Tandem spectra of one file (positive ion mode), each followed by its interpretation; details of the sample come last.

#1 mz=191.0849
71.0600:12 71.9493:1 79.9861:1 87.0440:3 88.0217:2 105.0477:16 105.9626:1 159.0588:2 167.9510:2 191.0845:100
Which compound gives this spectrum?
Ion C7H15N2O2S+, likely [M+H]+ of C7H14N2O2S; structure open. Estimated probability 0.76. Retention 0.6 min.
Annotated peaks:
71.0600 C3H7N2+ (C4H8O2S lost)
87.0440 C4H7O2+ (C3H8N2S lost)
88.0217 C3H6NS+ (C4H9NO2 lost)
105.0477 C3H9N2S+ (C4H6O2 lost)
159.0588 C6H11N2OS+ (CH4O lost)
191.0845 precursor

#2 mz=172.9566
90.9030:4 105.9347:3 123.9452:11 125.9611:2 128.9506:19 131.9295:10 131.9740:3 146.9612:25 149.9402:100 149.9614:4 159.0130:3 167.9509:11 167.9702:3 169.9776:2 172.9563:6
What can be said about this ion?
Likely inorganic or metal-containing ion. Estimated probability 0.80. Retention 0.7 min.

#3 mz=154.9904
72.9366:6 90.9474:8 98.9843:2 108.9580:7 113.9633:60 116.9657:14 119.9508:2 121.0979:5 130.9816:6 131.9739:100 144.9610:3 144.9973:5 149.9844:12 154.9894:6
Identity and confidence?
Likely inorganic or metal-containing ion. Estimated probability 0.80. Retention 0.7 min.

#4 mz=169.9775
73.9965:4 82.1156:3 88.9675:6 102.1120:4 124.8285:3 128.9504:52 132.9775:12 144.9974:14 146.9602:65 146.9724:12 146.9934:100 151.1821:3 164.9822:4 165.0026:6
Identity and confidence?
Likely inorganic or metal-containing ion. A better scan would help confirm this. Estimated probability 0.78. Retention 1.0 min.

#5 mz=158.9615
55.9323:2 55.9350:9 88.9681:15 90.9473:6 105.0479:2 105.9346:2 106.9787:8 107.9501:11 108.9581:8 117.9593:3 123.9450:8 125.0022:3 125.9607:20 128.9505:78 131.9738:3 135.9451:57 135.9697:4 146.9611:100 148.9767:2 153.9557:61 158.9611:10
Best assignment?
Likely inorganic or metal-containing ion. Estimated probability 0.80. Retention 1.0 min.

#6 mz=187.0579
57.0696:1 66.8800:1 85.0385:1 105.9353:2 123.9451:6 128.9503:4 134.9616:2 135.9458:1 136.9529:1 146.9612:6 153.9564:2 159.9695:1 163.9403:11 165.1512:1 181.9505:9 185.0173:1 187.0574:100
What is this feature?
Likely inorganic or metal-containing ion. Estimated probability 0.80. Retention 1.0 min.

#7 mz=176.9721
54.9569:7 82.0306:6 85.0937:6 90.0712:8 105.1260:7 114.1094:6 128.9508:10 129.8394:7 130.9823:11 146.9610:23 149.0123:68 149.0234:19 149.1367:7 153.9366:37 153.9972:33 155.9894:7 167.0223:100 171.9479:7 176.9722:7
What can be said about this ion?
Likely metal adduct ion. A better scan would help confirm this. Estimated probability 0.75. Retention 1.0 min.

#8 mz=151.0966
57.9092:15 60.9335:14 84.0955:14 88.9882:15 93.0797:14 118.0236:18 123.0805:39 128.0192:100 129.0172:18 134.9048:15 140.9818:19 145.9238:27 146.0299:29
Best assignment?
Tentative composition C6H15O4+. Retention 1.0 min.

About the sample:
Mass spectrometer: LTQ Orbitrap Elite
Study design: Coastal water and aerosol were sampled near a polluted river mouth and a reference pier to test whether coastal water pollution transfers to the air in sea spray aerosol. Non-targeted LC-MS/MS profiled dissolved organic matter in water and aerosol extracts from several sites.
Sample: run type: blank; method: LC-MS/MS positive mode, LTQ Orbitrap Elite
Dataset: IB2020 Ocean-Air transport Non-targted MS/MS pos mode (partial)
